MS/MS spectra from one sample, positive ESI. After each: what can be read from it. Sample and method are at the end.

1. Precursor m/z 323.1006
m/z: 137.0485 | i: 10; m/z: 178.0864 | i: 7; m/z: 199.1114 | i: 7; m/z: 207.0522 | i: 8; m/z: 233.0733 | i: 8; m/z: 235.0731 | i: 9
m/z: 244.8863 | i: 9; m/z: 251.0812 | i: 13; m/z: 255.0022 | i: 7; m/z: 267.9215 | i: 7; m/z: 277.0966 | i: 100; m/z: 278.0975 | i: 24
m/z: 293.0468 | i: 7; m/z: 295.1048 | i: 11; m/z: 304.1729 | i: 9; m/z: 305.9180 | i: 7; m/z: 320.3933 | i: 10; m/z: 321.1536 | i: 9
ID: Tentative composition C11H20N2O7P+. This scan alone may not settle the call. Eluted at 1.8 min.

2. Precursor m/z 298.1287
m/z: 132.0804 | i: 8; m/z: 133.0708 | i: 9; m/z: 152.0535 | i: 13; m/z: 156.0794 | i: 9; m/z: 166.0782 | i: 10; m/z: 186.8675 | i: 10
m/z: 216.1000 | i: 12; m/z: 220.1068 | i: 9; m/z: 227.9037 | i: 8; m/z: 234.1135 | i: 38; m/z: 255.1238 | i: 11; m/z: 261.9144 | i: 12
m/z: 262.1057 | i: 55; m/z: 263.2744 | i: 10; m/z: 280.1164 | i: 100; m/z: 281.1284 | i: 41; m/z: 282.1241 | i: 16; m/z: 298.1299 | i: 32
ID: Tentative composition C14H20NO6+. Eluted at 0.8 min.

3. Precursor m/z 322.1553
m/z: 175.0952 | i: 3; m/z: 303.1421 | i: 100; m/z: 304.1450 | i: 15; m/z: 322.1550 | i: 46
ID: Tentative composition C19H20N3O2+. This scan alone may not settle the call. Eluted at 2.0 min.

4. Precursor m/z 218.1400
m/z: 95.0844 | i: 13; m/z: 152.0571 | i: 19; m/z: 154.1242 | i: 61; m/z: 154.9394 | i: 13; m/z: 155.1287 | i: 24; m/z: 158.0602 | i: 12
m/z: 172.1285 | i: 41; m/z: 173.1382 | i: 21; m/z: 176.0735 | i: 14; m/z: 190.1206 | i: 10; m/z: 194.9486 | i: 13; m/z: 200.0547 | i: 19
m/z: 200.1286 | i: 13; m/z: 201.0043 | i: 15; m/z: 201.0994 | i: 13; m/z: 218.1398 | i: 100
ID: Neutral losses: H2O to 200.1286, CH2O2 + H2O to 154.1242. Formula: undetermined. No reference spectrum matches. Eluted at 2.0 min.

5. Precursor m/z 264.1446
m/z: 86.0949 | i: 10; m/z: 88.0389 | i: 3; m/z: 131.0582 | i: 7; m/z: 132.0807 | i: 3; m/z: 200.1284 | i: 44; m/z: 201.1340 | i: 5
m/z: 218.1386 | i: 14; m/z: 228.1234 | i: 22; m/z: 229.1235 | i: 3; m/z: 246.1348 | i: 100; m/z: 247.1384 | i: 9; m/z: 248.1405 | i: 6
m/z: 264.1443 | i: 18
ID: Ion formula C11H22NO6+; adduct and structure open. This scan alone may not settle the call. Eluted at 0.5 min.

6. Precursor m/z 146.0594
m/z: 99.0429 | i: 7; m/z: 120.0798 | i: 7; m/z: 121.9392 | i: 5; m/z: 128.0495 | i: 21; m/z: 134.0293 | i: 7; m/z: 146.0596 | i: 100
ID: Neutral losses: H2O to 128.0495. Fragments with one fitting formula: 128.0495 C9H6N+. Formula: undetermined. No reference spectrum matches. Eluted at 0.9 min.

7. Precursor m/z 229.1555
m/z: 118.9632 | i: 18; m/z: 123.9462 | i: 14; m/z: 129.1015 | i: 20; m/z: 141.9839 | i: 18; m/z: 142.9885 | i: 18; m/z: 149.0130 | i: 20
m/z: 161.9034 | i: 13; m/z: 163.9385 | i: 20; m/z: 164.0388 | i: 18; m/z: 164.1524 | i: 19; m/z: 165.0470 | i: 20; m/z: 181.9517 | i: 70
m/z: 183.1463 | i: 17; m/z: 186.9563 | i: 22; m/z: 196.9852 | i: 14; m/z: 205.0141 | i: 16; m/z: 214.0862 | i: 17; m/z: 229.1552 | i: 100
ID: Tentative composition C11H21N2O3+. This scan alone may not settle the call. Much of the strong signal is not assigned to this ion. Eluted at 1.1 min.

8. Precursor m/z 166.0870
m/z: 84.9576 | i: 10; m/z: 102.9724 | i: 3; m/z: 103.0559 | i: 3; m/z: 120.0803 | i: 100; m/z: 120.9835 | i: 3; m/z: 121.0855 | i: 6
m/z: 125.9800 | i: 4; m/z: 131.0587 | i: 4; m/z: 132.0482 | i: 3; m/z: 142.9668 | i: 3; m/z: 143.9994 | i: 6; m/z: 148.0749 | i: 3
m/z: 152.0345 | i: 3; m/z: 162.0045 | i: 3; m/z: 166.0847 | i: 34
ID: Neutral losses: CH2O2 to 120.0803. Fragments with one fitting formula: 120.0803 C8H10N+. Formula: undetermined. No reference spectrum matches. Eluted at 0.6 min.

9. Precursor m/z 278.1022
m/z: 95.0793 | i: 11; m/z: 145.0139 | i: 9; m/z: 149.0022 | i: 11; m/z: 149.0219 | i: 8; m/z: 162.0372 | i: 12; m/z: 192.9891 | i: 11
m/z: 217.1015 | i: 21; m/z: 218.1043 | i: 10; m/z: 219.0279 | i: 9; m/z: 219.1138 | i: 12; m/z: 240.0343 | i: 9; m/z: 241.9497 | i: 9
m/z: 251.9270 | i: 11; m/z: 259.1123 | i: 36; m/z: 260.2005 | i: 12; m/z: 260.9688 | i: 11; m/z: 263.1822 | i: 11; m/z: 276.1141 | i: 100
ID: Tentative composition C14H16NO5+. Another ion of the same compound would help confirm this. Eluted at 1.9 min.

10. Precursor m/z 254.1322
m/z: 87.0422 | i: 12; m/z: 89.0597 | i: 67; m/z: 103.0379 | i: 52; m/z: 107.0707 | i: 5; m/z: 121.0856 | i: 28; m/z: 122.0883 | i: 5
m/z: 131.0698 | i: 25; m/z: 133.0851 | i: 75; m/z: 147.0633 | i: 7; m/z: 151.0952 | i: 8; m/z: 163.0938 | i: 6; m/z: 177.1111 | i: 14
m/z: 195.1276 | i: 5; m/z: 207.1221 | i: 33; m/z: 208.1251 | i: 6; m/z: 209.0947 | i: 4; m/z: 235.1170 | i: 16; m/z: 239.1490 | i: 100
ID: Formula: undetermined. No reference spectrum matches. Eluted at 1.9 min.

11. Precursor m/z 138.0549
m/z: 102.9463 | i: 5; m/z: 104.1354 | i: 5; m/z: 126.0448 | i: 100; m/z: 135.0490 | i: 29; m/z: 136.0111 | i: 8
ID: Ion formula C7H8NO2+; adduct and structure open. This scan alone may not settle the call. Much of the strong signal is not assigned to this ion. Eluted at 0.9 min.

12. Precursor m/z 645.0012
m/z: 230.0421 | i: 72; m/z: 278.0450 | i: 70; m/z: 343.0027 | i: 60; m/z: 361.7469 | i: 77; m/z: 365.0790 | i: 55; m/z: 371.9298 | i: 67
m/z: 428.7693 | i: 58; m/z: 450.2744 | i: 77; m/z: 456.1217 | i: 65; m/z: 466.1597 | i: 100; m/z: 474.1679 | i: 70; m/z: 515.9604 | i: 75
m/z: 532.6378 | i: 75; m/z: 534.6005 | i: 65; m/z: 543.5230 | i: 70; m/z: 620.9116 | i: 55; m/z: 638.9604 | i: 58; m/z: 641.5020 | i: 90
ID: Reads as inorganic or metal-containing ion. Estimated probability 0.65. Eluted at 1.1 min.

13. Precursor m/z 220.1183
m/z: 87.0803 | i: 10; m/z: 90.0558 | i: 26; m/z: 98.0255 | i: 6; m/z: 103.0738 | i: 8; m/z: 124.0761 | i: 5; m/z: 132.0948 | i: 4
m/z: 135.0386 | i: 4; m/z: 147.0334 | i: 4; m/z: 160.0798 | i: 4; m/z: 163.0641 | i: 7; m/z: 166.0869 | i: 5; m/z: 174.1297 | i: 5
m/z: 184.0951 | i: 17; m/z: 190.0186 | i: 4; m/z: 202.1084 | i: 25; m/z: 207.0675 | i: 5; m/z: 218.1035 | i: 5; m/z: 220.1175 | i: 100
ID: Tentative composition C9H18NO5+. Eluted at 0.9 min.

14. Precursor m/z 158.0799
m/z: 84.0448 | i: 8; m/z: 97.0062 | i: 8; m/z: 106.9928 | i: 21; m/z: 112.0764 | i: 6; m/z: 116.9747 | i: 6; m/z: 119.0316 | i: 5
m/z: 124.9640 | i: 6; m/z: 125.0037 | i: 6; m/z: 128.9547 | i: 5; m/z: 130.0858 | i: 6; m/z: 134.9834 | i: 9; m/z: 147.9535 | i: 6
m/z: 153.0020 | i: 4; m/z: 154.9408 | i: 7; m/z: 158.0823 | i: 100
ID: Neutral losses: CO to 130.0858. Fragments with one fitting formula: 130.0858 C6H12NO2+. Formula: undetermined. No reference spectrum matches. Eluted at 0.8 min.

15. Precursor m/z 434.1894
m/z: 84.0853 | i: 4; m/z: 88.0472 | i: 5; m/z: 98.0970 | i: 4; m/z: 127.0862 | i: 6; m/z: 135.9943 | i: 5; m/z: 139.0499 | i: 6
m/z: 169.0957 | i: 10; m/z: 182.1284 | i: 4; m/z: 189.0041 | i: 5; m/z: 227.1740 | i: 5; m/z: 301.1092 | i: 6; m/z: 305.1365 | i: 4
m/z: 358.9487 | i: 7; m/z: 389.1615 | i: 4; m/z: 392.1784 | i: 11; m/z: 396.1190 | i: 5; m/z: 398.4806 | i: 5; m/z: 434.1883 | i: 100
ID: Neutral losses: C2H2O to 392.1784. Fragments with one fitting formula: 139.0499 C6H7N2O2+, 127.0862 C6H11N2O+. Formula: undetermined. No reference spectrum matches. Eluted at 0.6 min.

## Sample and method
Organism: Homo sapiens
Mass spectrometer: maXis impact HD
Study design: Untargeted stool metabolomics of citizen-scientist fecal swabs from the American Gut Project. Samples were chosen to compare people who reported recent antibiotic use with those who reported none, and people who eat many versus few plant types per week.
Material: stool (fecal swab)
Extract: 90% ethanol-water
Method: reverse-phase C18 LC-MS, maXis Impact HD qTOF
Project: American Gut Phase 1 - Metabolomics
